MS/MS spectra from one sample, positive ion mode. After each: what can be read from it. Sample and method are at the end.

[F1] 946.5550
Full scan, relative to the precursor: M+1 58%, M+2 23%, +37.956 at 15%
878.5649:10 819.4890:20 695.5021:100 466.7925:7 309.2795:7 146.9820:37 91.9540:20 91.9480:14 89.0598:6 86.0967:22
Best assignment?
Small ions: 89.0598 C4H9O2+, 86.0967 C5H12N+. It comes off at 8.2 min. Collision energy 27.5.

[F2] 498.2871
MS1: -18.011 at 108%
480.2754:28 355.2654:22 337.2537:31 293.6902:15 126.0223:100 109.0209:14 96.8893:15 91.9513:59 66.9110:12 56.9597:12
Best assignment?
Best ion formula, uncertain: C26H44NO6S+. It comes off at 7.1 min. Collision energy 27.5.
Peak formulas, by exact mass: 126.0223 C2H8NO3S+ | 337.2537 C24H33O+ | 480.2754 C26H42NO5S+

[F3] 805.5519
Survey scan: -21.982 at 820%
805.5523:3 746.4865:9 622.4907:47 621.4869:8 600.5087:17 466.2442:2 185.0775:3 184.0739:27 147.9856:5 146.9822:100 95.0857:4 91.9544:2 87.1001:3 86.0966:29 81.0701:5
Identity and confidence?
Small ions: 86.0966 C5H12N+, 81.0701 C6H9+. It comes off at 8.0 min. Collision energy 27.5.

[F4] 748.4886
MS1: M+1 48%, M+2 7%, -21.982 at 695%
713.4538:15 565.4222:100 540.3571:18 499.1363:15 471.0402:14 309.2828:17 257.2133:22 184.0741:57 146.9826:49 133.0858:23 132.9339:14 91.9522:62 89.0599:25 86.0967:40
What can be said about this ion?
Ion C40H72NNaO8P+, likely [M+Na]+ of C40H72NO8P; structure open. It comes off at 6.1 min. Collision energy 27.5.
Peak formulas, by exact mass: 86.0967 C5H12N+ | 146.9826 C2H5NaO4P+ | 257.2133 C15H29O3+

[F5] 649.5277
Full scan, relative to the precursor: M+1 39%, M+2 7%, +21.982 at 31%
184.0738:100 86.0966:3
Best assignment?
Ion C35H74N2O6P+, likely [M+H]+ of C35H73N2O6P; structure open. Likely class: Sphingolipids. It comes off at 6.2 min. Collision energy 27.5.
Peak formulas, by exact mass: 184.0738 C5H15NO4P+

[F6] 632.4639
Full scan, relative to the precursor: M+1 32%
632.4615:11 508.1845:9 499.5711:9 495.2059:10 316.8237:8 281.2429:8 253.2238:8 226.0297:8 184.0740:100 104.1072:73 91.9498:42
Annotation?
A weak lead: LPC 26:2, C34H66NO7P, [M+H]+. A better scan would help confirm this. It comes off at 5.9 min. Collision energy 27.5.
Peak formulas, by exact mass: 104.1072 C5H14NO+ | 184.0740 C5H15NO4P+ | 632.4615 precursor

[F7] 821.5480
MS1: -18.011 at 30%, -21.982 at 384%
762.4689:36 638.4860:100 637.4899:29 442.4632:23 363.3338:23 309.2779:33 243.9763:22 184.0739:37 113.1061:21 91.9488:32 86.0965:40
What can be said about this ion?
A weak lead: PC 36:4;O, C44H80NO9P, [M+Na]+. The selected precursor is its M+1 isotope peak. It comes off at 7.1 min. Collision energy 27.5.

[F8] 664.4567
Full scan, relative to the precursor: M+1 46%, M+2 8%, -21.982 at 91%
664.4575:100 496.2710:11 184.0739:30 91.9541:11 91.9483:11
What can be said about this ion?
Best ion formula, uncertain: C34H67NO9P+. A better scan would help confirm this. It comes off at 6.7 min. Collision energy 27.5.
Peak formulas, by exact mass: 184.0739 C5H15NO4P+ | 496.2710 C22H43NO9P+ | 664.4575 precursor

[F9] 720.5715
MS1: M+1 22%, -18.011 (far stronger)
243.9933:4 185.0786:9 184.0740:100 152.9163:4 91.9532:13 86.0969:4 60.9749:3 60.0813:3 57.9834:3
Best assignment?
A weak lead: SM 34:1;O3, C39H79N2O7P, [M+H]+. The selected precursor is its M+1 isotope peak. It comes off at 7.2 min. Collision energy 27.5.

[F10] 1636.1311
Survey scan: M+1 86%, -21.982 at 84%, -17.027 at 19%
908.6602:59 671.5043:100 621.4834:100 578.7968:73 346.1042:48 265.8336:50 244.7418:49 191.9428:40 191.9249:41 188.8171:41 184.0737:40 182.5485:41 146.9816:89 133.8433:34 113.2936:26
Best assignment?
Best ion formula, uncertain: C94H161N2O16P2+. Another ion of the same compound would help confirm this. Much of the strong signal is not assigned to this ion. It comes off at 8.1 min. Collision energy 27.5.

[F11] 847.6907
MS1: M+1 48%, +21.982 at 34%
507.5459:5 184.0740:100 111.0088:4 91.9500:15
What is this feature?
Likely the lipid PC 39:1 (C47H92NO8P, [M+NH4]+). It comes off at 6.5 min. Collision energy 27.5.
Peak formulas, by exact mass: 111.0088 C5H3O3+ | 184.0740 C5H15NO4P+

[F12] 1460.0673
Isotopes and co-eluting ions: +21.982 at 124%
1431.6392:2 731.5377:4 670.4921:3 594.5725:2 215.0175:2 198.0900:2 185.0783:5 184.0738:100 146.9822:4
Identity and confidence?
Likely the lipid PC 32:2 (C40H76NO8P, [2M+H]+). Another ion of the same compound would help confirm this. It comes off at 7.5 min. Collision energy 27.5.
Peak formulas, by exact mass: 184.0738 C5H15NO4P+

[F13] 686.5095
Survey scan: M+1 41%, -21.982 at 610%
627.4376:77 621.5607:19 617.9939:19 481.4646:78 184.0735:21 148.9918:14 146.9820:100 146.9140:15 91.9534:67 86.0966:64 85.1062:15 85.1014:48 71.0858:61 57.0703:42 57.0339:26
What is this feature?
Ion C36H74NNaO7P+, likely [M+Na]+ of C36H74NO7P; structure open. It comes off at 8.1 min. Collision energy 27.5.
Peak formulas, by exact mass: 57.0339 C3H5O+ | 57.0703 C4H9+ | 71.0858 C5H11+ | 85.1014 C6H13+ | 86.0966 C5H12N+ | 146.9820 C2H5NaO4P+ | 481.4646 C31H61O3+ | 627.4376 C33H65NaO7P+

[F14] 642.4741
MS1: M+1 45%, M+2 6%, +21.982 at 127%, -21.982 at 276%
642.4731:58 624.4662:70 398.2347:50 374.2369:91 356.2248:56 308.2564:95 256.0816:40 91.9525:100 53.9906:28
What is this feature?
Ion formula C34H69NNaO6S+; adduct and structure open. Another ion of the same compound would help confirm this. It comes off at 6.7 min. Collision energy 27.5.
Peak formulas, by exact mass: 308.2564 C17H35NNaO2+ | 356.2248 C17H35NNaO3S+ | 398.2347 C19H37NNaO4S+ | 624.4662 C34H67NNaO5S+ | 642.4731 precursor

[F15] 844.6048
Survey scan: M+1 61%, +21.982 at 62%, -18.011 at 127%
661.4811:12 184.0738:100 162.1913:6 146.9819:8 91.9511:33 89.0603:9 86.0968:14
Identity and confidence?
A weak lead: PS 40:2, C46H86NO10P, [M+H]+. It comes off at 6.8 min. Collision energy 27.5.
Peak formulas, by exact mass: 86.0968 C5H12N+ | 184.0738 C5H15NO4P+ | 661.4811 C36H70O8P+

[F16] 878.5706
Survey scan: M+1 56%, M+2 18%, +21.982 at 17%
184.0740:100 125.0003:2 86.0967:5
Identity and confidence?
Likely the lipid PC 44:12 (C52H80NO8P, [M+H]+). It comes off at 6.8 min. Collision energy 27.5.
Peak formulas, by exact mass: 86.0967 C5H12N+ | 184.0740 C5H15NO4P+

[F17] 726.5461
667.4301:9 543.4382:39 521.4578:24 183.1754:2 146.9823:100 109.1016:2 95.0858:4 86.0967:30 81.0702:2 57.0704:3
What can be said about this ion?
Small ions: 86.0967 C5H12N+. Formula candidates: C39H78NNaO7P+, score 0.09. The spectrum may be mixed. It comes off at 7.1 min. Collision energy 27.5.

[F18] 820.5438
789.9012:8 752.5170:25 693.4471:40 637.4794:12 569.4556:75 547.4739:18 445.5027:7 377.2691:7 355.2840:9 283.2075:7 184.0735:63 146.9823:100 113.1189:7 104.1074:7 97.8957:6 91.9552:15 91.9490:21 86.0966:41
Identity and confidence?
Small ions: 104.1074 C5H14NO+, 86.0966 C5H12N+. The spectrum may be mixed. It comes off at 7.7 min. Collision energy 27.5.

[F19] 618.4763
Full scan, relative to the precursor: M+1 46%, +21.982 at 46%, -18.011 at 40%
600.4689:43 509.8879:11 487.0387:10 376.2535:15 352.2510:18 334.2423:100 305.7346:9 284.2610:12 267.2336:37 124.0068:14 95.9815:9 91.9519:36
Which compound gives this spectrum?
Ion C34H68NO6S+, likely [M+H]+ of C34H67NO6S; structure open. Likely class: Fatty Acyls. It comes off at 6.4 min. Collision energy 27.5.
Possible structures for C34H67NO6S [M+H]+ (probability): 10% CC(C)CCCCCCCCCCCC(=O)CC(=O)NC(CS(=O)(=O)O)C(O)CCCCCCCCCCCC(C)C (in silico) | 90% something else
Peak formulas, by exact mass: 124.0068 C2H6NO3S+ | 267.2336 C17H31O2+ | 284.2610 C17H34NO2+ | 334.2423 C17H36NO3S+ | 352.2510 C17H38NO4S+ | 376.2535 C19H38NO4S+ | 600.4689 C34H66NO5S+

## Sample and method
Organism: Mus musculus
Mass spectrometer: Thermo Q Exactive Orbitrap
Study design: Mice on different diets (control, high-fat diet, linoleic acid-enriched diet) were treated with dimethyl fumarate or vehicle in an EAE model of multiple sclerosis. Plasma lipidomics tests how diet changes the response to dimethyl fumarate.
Material: blood plasma
Medium: linoleic acid-enriched diet
Treatment: dimethyl fumarate
Run details: sample source: Plasma; diet: LA
Dataset: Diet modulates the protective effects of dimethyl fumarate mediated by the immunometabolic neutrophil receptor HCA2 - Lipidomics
